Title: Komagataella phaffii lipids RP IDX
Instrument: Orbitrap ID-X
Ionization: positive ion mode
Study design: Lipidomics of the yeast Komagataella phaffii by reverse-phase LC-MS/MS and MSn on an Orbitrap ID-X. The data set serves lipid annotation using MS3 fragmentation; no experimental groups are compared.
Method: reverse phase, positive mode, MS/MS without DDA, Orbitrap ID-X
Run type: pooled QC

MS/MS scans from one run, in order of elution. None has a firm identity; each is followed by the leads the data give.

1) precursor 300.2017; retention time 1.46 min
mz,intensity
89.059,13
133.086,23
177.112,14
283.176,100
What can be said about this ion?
Ion formula C12H30NO7+; adduct and structure open.

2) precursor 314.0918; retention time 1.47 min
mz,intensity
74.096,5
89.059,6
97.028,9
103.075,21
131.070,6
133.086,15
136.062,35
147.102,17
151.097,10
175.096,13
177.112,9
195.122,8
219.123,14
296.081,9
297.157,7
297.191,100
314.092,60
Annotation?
Ion formula C11H16N5O4S+; adduct and structure open. This scan alone may not settle the call.

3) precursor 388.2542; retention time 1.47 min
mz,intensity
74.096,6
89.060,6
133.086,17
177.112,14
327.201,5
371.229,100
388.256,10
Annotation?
Ion formula C16H38NO9+; adduct and structure open.

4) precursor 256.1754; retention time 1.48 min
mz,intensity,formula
89.059,15,C4H9O2+ loss of C6H17NO4
133.086,30,C6H13O3+ loss of C4H13NO3
177.112,7,C8H17O4+ loss of C2H9NO2
239.149,100,C10H23O6+ loss of NH3
Which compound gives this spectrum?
[M+NH4]+ of C10H22O6, probably pentaethylene glycol, OCCOCCOCCOCCOCCO. Class: Organooxygen compounds. (p = 0.90).
Ranked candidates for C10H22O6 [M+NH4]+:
  pentaethylene glycol, OCCOCCOCCOCCOCCO, p=90%
  not listed, p=10%

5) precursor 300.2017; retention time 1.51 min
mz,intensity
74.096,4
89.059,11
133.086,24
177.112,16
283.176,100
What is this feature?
Ion formula C12H30NO7+; adduct and structure open.

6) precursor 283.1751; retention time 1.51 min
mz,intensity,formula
89.059,100,C4H9O2+ loss of C8H18O5
133.086,22,C6H13O3+ loss of C6H14O4
212.775,9,
Annotation?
[M+H]+ of C12H26O7, probably Hexaethylene glycol, OCCOCCOCCOCCOCCOCCO. Class: Organooxygen compounds. (p = 0.76).
Ranked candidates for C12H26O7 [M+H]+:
  Hexaethylene glycol, OCCOCCOCCOCCOCCOCCO, p=76%
  not listed, p=24%

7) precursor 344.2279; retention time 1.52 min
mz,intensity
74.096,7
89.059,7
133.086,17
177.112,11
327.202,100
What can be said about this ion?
Ion formula C14H34NO8+; adduct and structure open.

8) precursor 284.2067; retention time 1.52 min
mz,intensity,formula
80.948,10,
89.060,7,C4H9O2+ loss of C8H21NO4
133.086,17,C6H13O3+ loss of C6H17NO3
136.064,6,
239.149,100,C10H23O6+ loss of C2H7N
239.176,7,
248.982,8,
267.180,8,C12H27O6+ loss of NH3
Best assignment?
C12H30NO6+; most likely C12H26O6 as [M+NH4]+. No structure assigned. Class: Organooxygen compounds. (p = 0.81).
Ranked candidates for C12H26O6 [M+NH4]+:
  3,6,9,12,15-Pentaoxaheptadecan-1-ol, CCOCCOCCOCCOCCOCCO, p=29%
  not listed, p=71%

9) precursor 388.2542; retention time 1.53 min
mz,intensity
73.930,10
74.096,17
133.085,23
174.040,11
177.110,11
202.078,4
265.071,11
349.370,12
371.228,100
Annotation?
Best ion formula, uncertain: C16H38NO9+.

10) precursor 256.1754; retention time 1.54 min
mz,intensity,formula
65.960,5,
89.059,13,C4H9O2+ loss of C6H17NO4
133.086,26,C6H13O3+ loss of C4H13NO3
177.112,5,C8H17O4+ loss of C2H9NO2
239.149,100,C10H23O6+ loss of NH3
What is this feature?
[M+NH4]+ of C10H22O6, probably pentaethylene glycol, OCCOCCOCCOCCOCCO. Class: Organooxygen compounds. (p = 0.88).
Ranked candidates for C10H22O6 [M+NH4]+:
  pentaethylene glycol, OCCOCCOCCOCCOCCO, p=88%
  not listed, p=12%

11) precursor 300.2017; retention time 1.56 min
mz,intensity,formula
74.096,33,
80.948,16,
89.059,100,C4H9O2+
124.061,19,
133.086,52,C6H13O3+ loss of C6H17NO4
161.903,14,
202.078,5,
Best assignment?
Best ion formula, uncertain: C12H30NO7+. (p = 0.85)

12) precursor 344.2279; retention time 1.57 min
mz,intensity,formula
74.096,18,
133.085,21,C6H13O3+
202.078,5,
216.991,14,
268.760,14,
327.201,100,C14H31O8+ loss of NH3
What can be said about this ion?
Tentatively heptaethylene glycol, OCCOCCOCCOCCOCCOCCOCCO (C14H30O8, [M+NH4]+). (p = 0.65).
Ranked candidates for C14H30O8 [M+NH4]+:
  heptaethylene glycol, OCCOCCOCCOCCOCCOCCOCCO, p=65%
  not listed, p=35%

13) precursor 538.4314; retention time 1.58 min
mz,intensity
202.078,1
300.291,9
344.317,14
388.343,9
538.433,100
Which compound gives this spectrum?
Best ion formula, uncertain: C28H60NO8+. This scan alone may not settle the call.

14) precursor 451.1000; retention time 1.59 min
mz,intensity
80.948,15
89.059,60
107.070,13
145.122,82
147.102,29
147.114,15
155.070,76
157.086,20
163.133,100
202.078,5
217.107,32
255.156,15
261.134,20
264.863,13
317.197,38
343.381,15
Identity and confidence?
Low-mass fragments fit 157.086 C8H13O3+, 155.070 C8H11O3+, 145.122 C8H17O2+, 107.070 C4H11O3+, 89.059 C4H9O2+. Often a marker: 89.059 (polyethylene glycol unit); isomers are possible. No formula scored well. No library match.

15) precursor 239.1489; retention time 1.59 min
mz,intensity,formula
89.059,98,C4H9O2+ loss of C6H14O4
101.103,10,
133.086,100,C6H13O3+ loss of C4H10O3
163.076,21,
239.149,33,C10H23O6+ precursor
Which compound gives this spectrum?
Tentatively pentaethylene glycol, OCCOCCOCCOCCOCCO (C10H22O6, [M+H]+). (p = 0.52).
Ranked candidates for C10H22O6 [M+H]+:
  pentaethylene glycol, OCCOCCOCCOCCOCCO, p=52%
  not listed, p=48%
